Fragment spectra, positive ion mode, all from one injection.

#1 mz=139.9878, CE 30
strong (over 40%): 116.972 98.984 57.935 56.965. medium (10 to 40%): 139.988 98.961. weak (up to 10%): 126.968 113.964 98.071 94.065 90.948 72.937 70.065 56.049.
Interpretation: Reads as inorganic or metal-containing ion.

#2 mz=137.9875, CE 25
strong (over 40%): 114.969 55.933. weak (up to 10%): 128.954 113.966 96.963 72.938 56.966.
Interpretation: Reads as inorganic or metal-containing ion.

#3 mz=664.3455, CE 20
strong (over 40%): 361.273 [C23H37O3+] 184.073 [C5H15NO4P+]. medium (10 to 40%): 580.304 [C30H47NO8P+] 562.293 [C30H45NO7P+] 540.476 362.276 220.037 [C7H11NO5P+] 206.102 [C8H16NO5+] 188.092 [C8H14NO4+] 152.070 [C8H10NO2+] 104.107 [C5H14NO+]. weak (up to 10%): 610.314 [C31H49NO9P+] 170.081 [C8H12NO3+] 140.070 [C7H10NO2+].
Interpretation: C31H55NO12P+; most likely C31H54NO12P as [M+H]+. No structure assigned.
Chance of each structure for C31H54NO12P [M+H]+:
  CCCCCC=CCC=CCC=CCC=CCCCC(=O)OC(CO)COP(=O)(O)OCCNCC1(O)OCC(O)C(O)C1O (in silico) (16%)
  CCCCCC=CCC=CCC=CCC=CCCCC(=O)OCC(O)COP(=O)(O)OCCNCC1(O)OCC(O)C(O)C1O (in silico) (5%)
  other (79%)

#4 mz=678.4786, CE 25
strong (over 40%): 291.242 133.089. medium (10 to 40%): 247.214 247.197 177.117 165.095 131.073 87.045 85.103 71.087 [C5H11+]. weak (up to 10%): 209.123 147.084 121.067 57.071 [C4H9+].
Interpretation: Best ion formula, uncertain: C35H68NO11+. Class: Phenol ethers.

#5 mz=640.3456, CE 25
strong (over 40%): 337.273 [C21H37O3+]. medium (10 to 40%): 556.303 [C28H47NO8P+] 538.293 [C28H45NO7P+] 515.463 220.037 [C7H11NO5P+] 188.092 [C8H14NO4+] 184.073 [C5H15NO4P+] 152.070 [C8H10NO2+] 140.070 [C7H10NO2+]. weak (up to 10%): 457.292 [C21H46O8P+] 338.277 206.102 [C8H16NO5+] 146.982 122.060 [C7H8NO+].
Interpretation: Tentatively CCCCCC=CCC=CCCCCCCCC(=O)OCC(O)COP(=O)(O)OCCNCC1(O)OCC(O)C(O)C1O or a related isomer (C29H54NO12P, [M+H]+). Class: Glycerophospholipids. A better scan would help confirm this.
Chance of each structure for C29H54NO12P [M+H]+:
  CCCCCC=CCC=CCCCCCCCC(=O)OCC(O)COP(=O)(O)OCCNCC1(O)OCC(O)C(O)C1O (40%)
  CCCCCC=CCC=CCCCCCCCC(=O)OC(CO)COP(=O)(O)OCCNCC1(O)OCC(O)C(O)C1O (25%)
  Hexosyl LPE 18:2, CCCCCC=CCC=CCCCCCCCC(=O)OC(CO)COP(=O)(O)OCCNC1OC(CO)C(O)C(O)C1O (5%)
  other (30%)

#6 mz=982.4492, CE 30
strong (over 40%): 69.034 [C4H5O+]. medium (10 to 40%): 155.070 [C8H11O3+]. weak (up to 10%): 104.107 87.044 [C4H7O2+].
Interpretation: C44H72NO23+; most likely C44H68O23 as [M+NH4]+. No structure assigned.
Chance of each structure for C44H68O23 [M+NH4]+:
  CC(O)CC(=O)OC(C)CC(=O)OC(C)CC(=O)OC(C)CC(=O)OC(C)CC(=O)OC(C)CC(=O)OC(C)CC(=O)OC(C)CC(=O)OC(C)CC(=O)OC(C)CC(=O)OC(C)CC(=O)O (in silico) (19%)
  other (81%)

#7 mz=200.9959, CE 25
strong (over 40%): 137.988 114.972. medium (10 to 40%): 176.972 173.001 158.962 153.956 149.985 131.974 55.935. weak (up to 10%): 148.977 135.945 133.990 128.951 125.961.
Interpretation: Reads as inorganic or metal-containing ion.

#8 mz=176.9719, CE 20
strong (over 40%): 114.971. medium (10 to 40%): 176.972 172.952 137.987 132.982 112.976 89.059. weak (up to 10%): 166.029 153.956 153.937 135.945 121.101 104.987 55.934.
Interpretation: Reads as inorganic or metal-containing ion. A better scan would help confirm this.

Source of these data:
Source given for the study: Homo sapiens
Title: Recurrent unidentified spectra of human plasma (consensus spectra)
